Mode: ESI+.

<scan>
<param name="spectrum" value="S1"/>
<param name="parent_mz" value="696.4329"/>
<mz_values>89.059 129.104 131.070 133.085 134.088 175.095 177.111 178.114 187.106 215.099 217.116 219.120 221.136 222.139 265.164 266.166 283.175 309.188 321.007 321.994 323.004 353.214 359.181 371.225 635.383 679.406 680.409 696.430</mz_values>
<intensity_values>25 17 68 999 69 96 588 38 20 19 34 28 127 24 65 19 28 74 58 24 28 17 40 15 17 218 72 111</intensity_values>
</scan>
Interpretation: Tentatively HO-PEG15-OH, OCCOCCOCCOCCOCCOCCOCCOCCOCCOCCOCCOCCOCCOCCOCCO (C30H62O16, [M+NH4]+). Likely class: Organooxygen compounds. Estimated probability 0.69. Observed at 257 s.
Structure candidates for C30H62O16 [M+NH4]+, most likely first: HO-PEG15-OH, OCCOCCOCCOCCOCCOCCOCCOCCOCCOCCOCCOCCOCCOCCOCCO: 0.69; other: 0.31
Fragment ions: 696.430: precursor; 679.406: C30H63O16+ (loss of NH3); 265.164: C12H25O6+; 175.095: C8H15O4+; 133.085: C6H13O3+; 131.070: C6H11O3+

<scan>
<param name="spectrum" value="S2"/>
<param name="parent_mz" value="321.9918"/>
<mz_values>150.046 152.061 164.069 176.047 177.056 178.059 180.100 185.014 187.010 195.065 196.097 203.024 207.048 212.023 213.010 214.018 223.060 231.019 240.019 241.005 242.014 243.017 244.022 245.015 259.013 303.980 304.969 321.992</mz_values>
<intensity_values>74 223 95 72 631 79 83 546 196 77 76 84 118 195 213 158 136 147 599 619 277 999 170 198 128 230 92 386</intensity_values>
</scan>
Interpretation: Likely formula C14H8ClNO4S ([M+H]+, ion C14H9ClNO4S+). Observed at 258 s.

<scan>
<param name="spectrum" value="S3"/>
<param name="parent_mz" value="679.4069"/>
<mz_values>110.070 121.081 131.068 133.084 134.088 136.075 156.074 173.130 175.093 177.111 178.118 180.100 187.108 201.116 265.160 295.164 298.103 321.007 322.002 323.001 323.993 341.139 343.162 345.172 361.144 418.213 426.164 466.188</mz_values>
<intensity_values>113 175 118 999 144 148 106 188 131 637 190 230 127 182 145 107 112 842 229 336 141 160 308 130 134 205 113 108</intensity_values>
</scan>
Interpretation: Best ion formula, uncertain: C30H63O16+. This scan alone may not settle the call. Observed at 259 s.

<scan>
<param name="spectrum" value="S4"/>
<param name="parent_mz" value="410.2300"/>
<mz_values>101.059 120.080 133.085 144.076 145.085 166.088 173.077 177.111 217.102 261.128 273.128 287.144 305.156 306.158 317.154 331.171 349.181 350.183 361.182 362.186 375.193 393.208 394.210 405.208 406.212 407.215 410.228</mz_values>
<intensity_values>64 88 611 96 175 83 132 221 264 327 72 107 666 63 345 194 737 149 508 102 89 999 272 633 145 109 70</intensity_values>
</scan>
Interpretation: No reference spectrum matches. Formula: undetermined. Small ions: 144.076 C5H10N3O2+, 120.080 C8H10N+. Observed at 260 s.

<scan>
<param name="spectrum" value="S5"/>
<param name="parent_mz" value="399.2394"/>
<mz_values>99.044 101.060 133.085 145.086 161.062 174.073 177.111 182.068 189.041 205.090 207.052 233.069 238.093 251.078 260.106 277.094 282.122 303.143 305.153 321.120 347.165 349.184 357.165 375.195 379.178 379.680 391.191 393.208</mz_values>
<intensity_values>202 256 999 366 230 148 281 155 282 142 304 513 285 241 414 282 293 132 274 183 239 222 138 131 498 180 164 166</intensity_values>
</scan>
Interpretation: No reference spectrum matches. Formula: undetermined. Small ions: 101.060 C5H9O2+, 99.044 C5H7O2+. Observed at 261 s.

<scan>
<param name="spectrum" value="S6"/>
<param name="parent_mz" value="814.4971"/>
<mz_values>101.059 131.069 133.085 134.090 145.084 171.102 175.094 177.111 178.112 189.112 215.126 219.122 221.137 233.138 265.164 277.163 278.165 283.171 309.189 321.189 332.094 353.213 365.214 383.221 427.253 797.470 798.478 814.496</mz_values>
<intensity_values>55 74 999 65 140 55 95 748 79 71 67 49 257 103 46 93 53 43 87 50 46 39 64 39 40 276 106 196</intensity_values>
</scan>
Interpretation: Best ion formula, uncertain: C35H76NO19+. Estimated probability 0.65. Observed at 262 s.
Fragment ions: 814.496: precursor; 797.470: C35H73O19+ (loss of NH3); 427.253: C19H39O10+; 321.189: C15H29O7+; 309.189: C14H29O7+; 277.163: C13H25O6+; 265.164: C12H25O6+; 233.138: C11H21O5+; 221.137: C10H21O5+; 219.122: C10H19O5+; 215.126: C11H19O4+; 189.112: C9H17O4+; 177.111: C8H17O4+; 171.102: C9H15O3+; 133.085: C6H13O3+; 131.069: C6H11O3+; 101.059: C5H9O2+

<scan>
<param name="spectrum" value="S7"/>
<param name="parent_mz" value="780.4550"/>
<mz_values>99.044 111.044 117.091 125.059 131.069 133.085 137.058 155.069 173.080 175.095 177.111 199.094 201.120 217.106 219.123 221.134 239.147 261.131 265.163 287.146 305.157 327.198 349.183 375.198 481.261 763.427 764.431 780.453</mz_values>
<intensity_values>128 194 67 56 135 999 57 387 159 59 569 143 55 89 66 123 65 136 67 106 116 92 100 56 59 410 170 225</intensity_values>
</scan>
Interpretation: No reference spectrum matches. Formula: undetermined. Losses from the precursor: NH3 to 763.427. Small ions: 117.091 C6H13O2+. Observed at 263 s.

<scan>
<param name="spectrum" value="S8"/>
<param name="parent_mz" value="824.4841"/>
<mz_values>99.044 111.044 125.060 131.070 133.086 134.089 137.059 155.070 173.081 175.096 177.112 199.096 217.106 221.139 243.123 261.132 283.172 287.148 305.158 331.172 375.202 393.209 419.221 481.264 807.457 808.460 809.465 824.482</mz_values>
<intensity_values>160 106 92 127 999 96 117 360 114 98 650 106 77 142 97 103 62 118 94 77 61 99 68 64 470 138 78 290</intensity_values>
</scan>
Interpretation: Best ion formula, uncertain: C36H74NO19+. Estimated probability 0.50. Observed at 268 s.
Fragment ions: 824.482: precursor; 807.457: C36H71O19+ (loss of NH3); 419.221: C27H31O4+; 375.202: C18H31O8+; 331.172: C16H27O7+; 305.158: C14H25O7+; 287.148: C14H23O6+; 261.132: C12H21O6+; 243.123: C12H19O5+; 221.139: C10H21O5+; 217.106: C10H17O5+; 199.096: C10H15O4+; 177.112: C8H17O4+; 175.096: C8H15O4+; 173.081: C8H13O4+; 155.070: C8H11O3+; 137.059: C8H9O2+; 133.086: C6H13O3+; 131.070: C6H11O3+; 125.060: C7H9O2+; 111.044: C6H7O2+; 99.044: C5H7O2+

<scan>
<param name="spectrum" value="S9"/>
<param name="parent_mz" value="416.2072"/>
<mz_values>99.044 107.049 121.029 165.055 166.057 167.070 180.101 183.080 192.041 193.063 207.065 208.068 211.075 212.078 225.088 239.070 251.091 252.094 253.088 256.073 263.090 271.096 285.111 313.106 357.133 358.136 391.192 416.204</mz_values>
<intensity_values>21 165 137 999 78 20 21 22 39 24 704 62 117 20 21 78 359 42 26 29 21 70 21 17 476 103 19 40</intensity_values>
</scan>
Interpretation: Best ion formula, uncertain: C23H30NO6+. Estimated probability 0.55. Observed at 269 s.
Fragment ions: 416.204: precursor; 357.133: C20H21O6+ (loss of C3H9N); 271.096: C16H15O4+; 251.091: C13H15O5+; 239.070: C15H11O3+; 211.075: C14H11O2+; 207.065: C11H11O4+; 165.055: C9H9O3+; 121.029: C7H5O2+; 107.049: C7H7O+

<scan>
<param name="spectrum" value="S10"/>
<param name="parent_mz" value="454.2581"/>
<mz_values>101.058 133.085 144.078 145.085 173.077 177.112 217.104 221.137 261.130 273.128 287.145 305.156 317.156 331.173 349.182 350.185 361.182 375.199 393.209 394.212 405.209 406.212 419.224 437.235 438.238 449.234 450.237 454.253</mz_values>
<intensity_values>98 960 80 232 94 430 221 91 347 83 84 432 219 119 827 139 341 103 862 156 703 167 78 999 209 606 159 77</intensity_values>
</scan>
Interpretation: Likely flurandrenolide, CC1(C)OC2CC3C4CC(F)C5=CC(=O)CCC5(C)C4C(O)CC3(C)C2(C(=O)CO)O1 or a close isomer (C24H33FO6, [M+NH4]+). This scan alone may not settle the call. Estimated probability 0.74. Observed at 271 s.
Structure candidates for C24H33FO6 [M+NH4]+, most likely first: flurandrenolide, CC1(C)OC2CC3C4CC(F)C5=CC(=O)CCC5(C)C4C(O)CC3(C)C2(C(=O)CO)O1: 0.42; other: 0.58
Fragment ions: 437.235: C24H34FO6+ (loss of NH3); 419.224: C24H32FO5+ (loss of H2O + NH3); 405.209: C23H30FO5+ (loss of CH7NO); 393.209: C22H30FO5+ (loss of C2H7NO); 361.182: C21H26FO4+ (loss of C3H11NO2); 349.182: C20H26FO4+; 305.156: C18H22FO3+; 173.077: C12H10F+; 145.085: C7H13O3+

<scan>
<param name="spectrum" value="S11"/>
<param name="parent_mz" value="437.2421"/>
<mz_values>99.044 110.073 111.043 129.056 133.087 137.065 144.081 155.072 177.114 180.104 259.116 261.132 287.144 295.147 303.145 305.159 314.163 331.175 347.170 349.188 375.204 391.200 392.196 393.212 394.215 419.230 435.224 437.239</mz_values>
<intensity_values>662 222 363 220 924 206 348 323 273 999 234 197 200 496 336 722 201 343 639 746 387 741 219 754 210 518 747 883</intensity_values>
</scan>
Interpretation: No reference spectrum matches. Formula: undetermined. Losses from the precursor: H2O to 419.230, C2H6O to 391.200. Small ions: 144.081 C10H10N+, 99.044 C5H7O2+. Observed at 274 s.

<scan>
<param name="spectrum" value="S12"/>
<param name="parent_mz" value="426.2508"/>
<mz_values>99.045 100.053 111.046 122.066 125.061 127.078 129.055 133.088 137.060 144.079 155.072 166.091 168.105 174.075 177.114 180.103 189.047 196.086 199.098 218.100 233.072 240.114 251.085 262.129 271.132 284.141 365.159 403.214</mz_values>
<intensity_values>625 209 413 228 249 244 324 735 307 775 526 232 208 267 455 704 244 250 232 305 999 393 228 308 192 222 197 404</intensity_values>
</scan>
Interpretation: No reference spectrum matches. Formula: undetermined. Small ions: 129.055 C6H9O3+, 99.045 C5H7O2+. Observed at 274 s.

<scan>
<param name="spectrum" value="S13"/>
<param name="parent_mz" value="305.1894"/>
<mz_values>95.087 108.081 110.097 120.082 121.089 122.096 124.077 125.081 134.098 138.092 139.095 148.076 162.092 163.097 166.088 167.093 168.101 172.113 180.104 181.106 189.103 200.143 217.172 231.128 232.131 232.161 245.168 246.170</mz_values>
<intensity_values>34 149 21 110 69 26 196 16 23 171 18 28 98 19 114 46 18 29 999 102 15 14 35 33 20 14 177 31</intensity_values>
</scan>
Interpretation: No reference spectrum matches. Formula: undetermined. Losses from the precursor: C2H4O2 to 245.168. Observed at 278 s.

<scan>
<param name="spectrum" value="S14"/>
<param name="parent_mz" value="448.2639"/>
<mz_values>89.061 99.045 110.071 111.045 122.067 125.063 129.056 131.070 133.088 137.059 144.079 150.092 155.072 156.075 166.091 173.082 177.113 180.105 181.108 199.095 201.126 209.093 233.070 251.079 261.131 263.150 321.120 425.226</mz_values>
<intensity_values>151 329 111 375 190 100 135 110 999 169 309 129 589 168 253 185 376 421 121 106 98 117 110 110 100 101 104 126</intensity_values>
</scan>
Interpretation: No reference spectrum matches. Formula: undetermined. Small ions: 150.092 C9H12NO+. Observed at 279 s.

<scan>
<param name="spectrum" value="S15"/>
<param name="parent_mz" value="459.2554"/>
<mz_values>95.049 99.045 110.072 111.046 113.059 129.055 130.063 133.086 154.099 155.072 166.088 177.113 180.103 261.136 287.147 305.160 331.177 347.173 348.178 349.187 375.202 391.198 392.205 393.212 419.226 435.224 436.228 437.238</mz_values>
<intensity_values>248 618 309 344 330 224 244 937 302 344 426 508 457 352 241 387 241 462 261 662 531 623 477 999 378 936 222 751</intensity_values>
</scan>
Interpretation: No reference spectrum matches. Formula: undetermined. Small ions: 133.086 C6H13O3+, 129.055 C6H9O3+. Observed at 279 s.

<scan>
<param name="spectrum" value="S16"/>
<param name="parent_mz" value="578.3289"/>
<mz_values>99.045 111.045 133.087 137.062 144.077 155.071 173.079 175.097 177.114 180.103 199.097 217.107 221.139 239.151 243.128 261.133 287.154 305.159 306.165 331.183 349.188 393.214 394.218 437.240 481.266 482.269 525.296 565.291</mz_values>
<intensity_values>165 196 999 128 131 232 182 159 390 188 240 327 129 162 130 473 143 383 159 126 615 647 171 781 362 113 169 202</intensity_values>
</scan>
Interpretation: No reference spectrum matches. Formula: undetermined. Small ions: 155.071 C8H11O3+, 111.045 C6H7O2+. Observed at 283 s.

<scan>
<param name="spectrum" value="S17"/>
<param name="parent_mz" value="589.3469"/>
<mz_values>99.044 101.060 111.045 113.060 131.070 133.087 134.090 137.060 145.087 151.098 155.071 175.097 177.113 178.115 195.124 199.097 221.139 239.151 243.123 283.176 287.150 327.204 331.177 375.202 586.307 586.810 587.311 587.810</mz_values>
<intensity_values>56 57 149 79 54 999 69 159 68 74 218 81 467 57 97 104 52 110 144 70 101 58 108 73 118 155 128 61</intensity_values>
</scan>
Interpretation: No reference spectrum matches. Formula: undetermined. Small ions: 133.087 C6H13O3+, 113.060 C6H9O2+, 111.045 C6H7O2+, 101.060 C5H9O2+, 99.044 C5H7O2+. Observed at 286 s.

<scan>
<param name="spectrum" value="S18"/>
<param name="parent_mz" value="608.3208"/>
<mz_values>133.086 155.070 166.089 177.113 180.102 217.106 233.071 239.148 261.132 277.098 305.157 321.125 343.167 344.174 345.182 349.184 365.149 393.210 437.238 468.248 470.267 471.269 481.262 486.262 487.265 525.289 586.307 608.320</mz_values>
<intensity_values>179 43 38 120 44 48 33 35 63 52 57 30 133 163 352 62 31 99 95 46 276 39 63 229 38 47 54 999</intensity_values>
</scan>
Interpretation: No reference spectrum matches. Candidate ion formulas, none certain: C28H51NO11P+ 0.18. Small ions: 133.086 C6H13O3+. Observed at 287 s.

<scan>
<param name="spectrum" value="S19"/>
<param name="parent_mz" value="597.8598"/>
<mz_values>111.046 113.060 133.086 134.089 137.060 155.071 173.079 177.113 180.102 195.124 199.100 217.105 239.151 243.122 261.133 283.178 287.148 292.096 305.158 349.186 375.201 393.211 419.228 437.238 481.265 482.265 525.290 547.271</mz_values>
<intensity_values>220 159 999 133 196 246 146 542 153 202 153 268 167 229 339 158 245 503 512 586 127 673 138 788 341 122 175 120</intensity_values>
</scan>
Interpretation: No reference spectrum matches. Formula: undetermined. Small ions: 155.071 C8H11O3+, 133.086 C6H13O3+, 113.060 C6H9O2+. Observed at 287 s.

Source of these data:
The study covers: Homo sapiens, Rattus norvegicus
MS platform: maXis
Preparation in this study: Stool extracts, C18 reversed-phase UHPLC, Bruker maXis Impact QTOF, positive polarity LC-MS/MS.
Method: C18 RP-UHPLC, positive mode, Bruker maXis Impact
Material: stool
Title: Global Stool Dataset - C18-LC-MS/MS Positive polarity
